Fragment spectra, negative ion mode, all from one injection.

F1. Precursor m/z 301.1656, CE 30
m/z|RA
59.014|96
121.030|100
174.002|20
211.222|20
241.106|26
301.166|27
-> Ion formula probably C15H25O6-. (p = 0.85) The spectrum may be mixed. tR 19.9 min.
Peak formulas, by exact mass: m/z 59.014 C2H3O2- | m/z 121.030 C7H5O2- | m/z 301.166 C15H25O6- (precursor)

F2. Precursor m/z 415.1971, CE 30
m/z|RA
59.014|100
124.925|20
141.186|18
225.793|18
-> Ion formula probably C20H31O9-. This scan alone may not settle the call. (p = 0.89) The spectrum may be mixed. tR 19.9 min.
Peak formulas, by exact mass: m/z 59.014 C2H3O2-

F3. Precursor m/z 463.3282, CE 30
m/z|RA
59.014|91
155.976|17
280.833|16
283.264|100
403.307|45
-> Ion formula probably C24H47O8-. Another ion of the same compound would help confirm this. (p = 0.83) The spectrum may be mixed. tR 19.9 min.
Peak formulas, by exact mass: m/z 59.014 C2H3O2- | m/z 283.264 C18H35O2- | m/z 403.307 C22H43O6-

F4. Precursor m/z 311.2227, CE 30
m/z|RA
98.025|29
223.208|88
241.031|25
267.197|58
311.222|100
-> Ion formula probably C18H31O4-. The spectrum may be mixed. tR 19.9 min.

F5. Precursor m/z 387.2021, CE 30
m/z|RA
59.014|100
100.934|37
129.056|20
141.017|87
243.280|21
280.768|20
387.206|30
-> Ion formula probably C19H31O8-. This scan alone may not settle the call. Much of the strong signal is not assigned to this ion. The spectrum may be mixed. tR 19.9 min.

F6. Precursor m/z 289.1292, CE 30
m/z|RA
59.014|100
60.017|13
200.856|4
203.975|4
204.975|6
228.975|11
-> Ion formula probably C13H21O7-. Another ion of the same compound would help confirm this. (p = 0.79) The spectrum may be mixed. tR 19.9 min.
Peak formulas, by exact mass: m/z 59.014 C2H3O2-

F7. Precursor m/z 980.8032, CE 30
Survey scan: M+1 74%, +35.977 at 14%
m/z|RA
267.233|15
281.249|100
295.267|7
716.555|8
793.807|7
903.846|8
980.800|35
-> Likely formula C58H112NO8P ([M-H]-, ion C58H111NO8P-). Likely class: Glycerophospholipids. This scan alone may not settle the call. (p = 0.75). tR 19.9 min.
Peak formulas, by exact mass: m/z 267.233 C17H31O2- | m/z 281.249 C18H33O2- | m/z 980.800 C58H111NO8P- (precursor)
Candidates for C58H112NO8P [M-H]-, with the chance of each: CCCCCCCCC=CCCCCCCCC(=O)OC(COC=CCCCCCCCCCCCCC(C)C)COP(=O)(O)OCCNC(=O)CCCCCCCCCCCCCCCCC 0.12 | something else 0.88

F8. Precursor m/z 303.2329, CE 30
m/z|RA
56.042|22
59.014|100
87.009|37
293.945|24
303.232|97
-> Likely formula C20H32O2 ([M-H]-, ion C20H31O2-). This scan alone may not settle the call. (p = 0.70) The spectrum may be mixed. tR 19.9 min.
Peak formulas, by exact mass: m/z 59.014 C2H3O2- | m/z 303.232 C20H31O2- (precursor)

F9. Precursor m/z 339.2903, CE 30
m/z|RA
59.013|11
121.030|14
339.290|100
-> Ion formula probably C21H39O3-. This scan alone may not settle the call. The spectrum may be mixed. tR 19.9 min.

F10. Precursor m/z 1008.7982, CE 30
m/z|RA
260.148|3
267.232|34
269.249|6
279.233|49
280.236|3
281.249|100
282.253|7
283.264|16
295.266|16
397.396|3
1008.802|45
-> Likely formula C59H112NO9P ([M-H]-, ion C59H111NO9P-). (p = 0.95). tR 19.9 min.
Peak formulas, by exact mass: m/z 269.249 C17H33O2- | m/z 279.233 C18H31O2- | m/z 281.249 C18H33O2- | m/z 283.264 C18H35O2- | m/z 1008.802 C59H111NO9P- (precursor)
Candidates for C59H112NO9P [M-H]-, with the chance of each: CCCCCC=CCC=CCCCCCCCC(=O)OCC(COP(=O)(O)OCCNC(=O)CCCCCCCCCCCCCCCCC)OC(=O)CCCCCCCCCCCCCCCCC 0.30 | something else 0.70

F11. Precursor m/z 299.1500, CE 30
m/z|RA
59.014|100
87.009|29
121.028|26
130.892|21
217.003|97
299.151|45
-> Ion formula probably C15H23O6-. This scan alone may not settle the call. The spectrum may be mixed. tR 19.9 min.

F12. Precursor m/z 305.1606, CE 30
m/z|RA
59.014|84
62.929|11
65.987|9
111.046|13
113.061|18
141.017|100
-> Composition C14H25O7-; not identified further. Another ion of the same compound would help confirm this. (p = 0.96) The spectrum may be mixed. tR 19.9 min.
Peak formulas, by exact mass: m/z 59.014 C2H3O2- | m/z 111.046 C6H7O2- | m/z 113.061 C6H9O2-

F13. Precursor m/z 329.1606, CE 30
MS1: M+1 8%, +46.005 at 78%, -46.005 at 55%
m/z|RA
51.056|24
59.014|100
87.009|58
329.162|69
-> Ion formula probably C16H25O7-. (p = 0.79). tR 19.9 min.
Peak formulas, by exact mass: m/z 59.014 C2H3O2- | m/z 87.009 C3H3O3- | m/z 329.162 C16H25O7- (precursor)

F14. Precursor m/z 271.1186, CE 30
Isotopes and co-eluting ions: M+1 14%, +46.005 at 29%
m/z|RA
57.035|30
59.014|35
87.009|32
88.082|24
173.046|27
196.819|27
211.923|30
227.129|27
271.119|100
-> Ion formula probably C13H19O6-. (p = 0.80). tR 19.9 min.
Peak formulas, by exact mass: m/z 57.035 C3H5O- | m/z 59.014 C2H3O2- | m/z 87.009 C3H3O3- | m/z 173.046 C7H9O5- | m/z 227.129 C12H19O4- | m/z 271.119 C13H19O6- (precursor)

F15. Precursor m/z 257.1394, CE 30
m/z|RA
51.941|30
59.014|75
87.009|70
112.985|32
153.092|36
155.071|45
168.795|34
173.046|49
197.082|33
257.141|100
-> Ion formula probably C13H21O5-. (p = 0.76) The spectrum may be mixed. tR 19.9 min.
Peak formulas, by exact mass: m/z 59.014 C2H3O2- | m/z 87.009 C3H3O3- | m/z 153.092 C9H13O2- | m/z 155.071 C8H11O3- | m/z 173.046 C7H9O5- | m/z 197.082 C10H13O4- | m/z 257.141 C13H21O5- (precursor)

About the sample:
Species: Caenorhabditis elegans
Acquired on: Thermo Orbitrap ID-X Tribrid
Sample: time: day 1 adult; method: negative mode lipidomics, C18; genotype: wild type; medium: NGM plates with OP50, 51 mM NaCl; material: whole worms (day 1 adults); sample source: C.Elegans tissue
Study: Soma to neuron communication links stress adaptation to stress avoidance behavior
